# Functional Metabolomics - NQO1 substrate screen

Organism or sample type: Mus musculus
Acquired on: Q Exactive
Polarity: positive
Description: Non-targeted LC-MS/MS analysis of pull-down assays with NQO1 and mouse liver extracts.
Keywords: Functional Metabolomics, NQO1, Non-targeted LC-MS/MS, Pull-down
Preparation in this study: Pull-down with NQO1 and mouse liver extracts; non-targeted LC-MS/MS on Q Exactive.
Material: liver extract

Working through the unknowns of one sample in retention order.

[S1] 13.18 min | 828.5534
strong (>30%): 86.097 [C5H12N+] 146.982 [C2H5NaO4P+]
medium (5-30%): 67.055 [C5H7+] 71.074 81.070 [C6H9+] 91.055 [C7H7+] 93.070 [C7H9+] 95.086 [C7H11+] 119.086 [C9H11+] 184.074
weak (<5%): 79.054 [C6H7+] 107.086 [C8H11+] 109.102 [C8H13+] 253.765 337.272 [C19H38NaO3+] 645.489 [C43H65O4+] 731.809 746.812
ID: A weak lead: PC 38:6, C46H80NO8P, [M+Na]+. Estimated probability 0.57.

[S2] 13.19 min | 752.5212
strong (>30%): 86.097 [C5H12N+] 146.982 [C2H5NaO4P+]
medium (5-30%): 57.071 [C4H9+] 67.055 [C5H7+] 69.070 [C5H9+] 81.070 [C6H9+] 83.086 [C6H11+] 95.086 [C7H11+] 97.102 [C7H13+] 121.101 [C9H13+] 135.117 [C10H15+] 184.074 569.453 643.520 [C39H73NaO3P+] 727.363
weak (<5%): 111.117 [C8H15+] 189.845 613.176
ID: C40H76NNaO8P+; most likely C40H76NO8P as [M+Na]+. No structure assigned. Class: Glycerophospholipids. Estimated probability 0.86.

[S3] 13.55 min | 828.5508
strong (>30%): 86.097 [C5H12N+] 146.982 [C2H5NaO4P+]
medium (5-30%): 55.055 [C4H7+] 67.055 [C5H7+] 81.070 [C6H9+] 83.086 [C6H11+] 91.054 [C7H7+] 93.070 [C7H9+] 95.086 [C7H11+] 105.070 [C8H9+] 184.072 226.951 476.540
weak (<5%): 71.073 121.102 [C9H13+] 133.102 [C10H13+] 334.143 [C21H20NO3+] 519.507
ID: A weak lead: PC 38:6, C46H80NO8P, [M+Na]+. Estimated probability 0.57.

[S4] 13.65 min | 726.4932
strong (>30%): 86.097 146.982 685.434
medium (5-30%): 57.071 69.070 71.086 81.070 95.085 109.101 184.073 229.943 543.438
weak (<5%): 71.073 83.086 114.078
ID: Unassigned.

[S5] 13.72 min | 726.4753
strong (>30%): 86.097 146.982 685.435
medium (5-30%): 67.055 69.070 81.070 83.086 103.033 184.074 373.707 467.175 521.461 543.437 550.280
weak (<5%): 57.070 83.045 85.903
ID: Not annotated.

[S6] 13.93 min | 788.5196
strong (>30%): 120.966 164.008 [C2H8NNaO4P+]
medium (5-30%): 67.055 [C5H7+] 69.070 [C5H9+] 81.070 [C6H9+] 83.086 [C6H11+] 91.054 [C7H7+] 95.086 [C7H11+] 184.074 339.290 [C21H39O3+]
weak (<5%): 79.055 [C6H7+] 86.097 [C5H12N+] 93.070 [C7H9+] 105.070 [C8H9+] 107.086 [C8H11+] 119.086 [C9H11+] 131.086 [C10H11+] 135.118
ID: Ion formula C43H76NNaO8P+; adduct and structure open. Class: Glycerophospholipids. Estimated probability 0.93.

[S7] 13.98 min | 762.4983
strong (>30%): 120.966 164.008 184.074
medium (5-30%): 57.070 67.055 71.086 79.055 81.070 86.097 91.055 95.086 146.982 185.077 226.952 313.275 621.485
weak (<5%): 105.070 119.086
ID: Not annotated.

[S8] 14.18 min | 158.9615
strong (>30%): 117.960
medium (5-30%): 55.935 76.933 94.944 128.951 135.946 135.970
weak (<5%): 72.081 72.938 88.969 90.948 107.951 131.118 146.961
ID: Likely inorganic or metal-containing ion. Estimated probability 0.80.

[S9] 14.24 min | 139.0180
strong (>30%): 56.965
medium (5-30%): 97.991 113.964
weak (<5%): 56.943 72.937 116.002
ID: Likely inorganic or metal-containing ion. Estimated probability 0.80.

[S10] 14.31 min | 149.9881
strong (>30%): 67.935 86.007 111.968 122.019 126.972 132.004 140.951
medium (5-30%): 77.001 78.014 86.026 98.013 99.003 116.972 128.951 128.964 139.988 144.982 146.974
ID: Likely inorganic or metal-containing ion. Estimated probability 0.80.
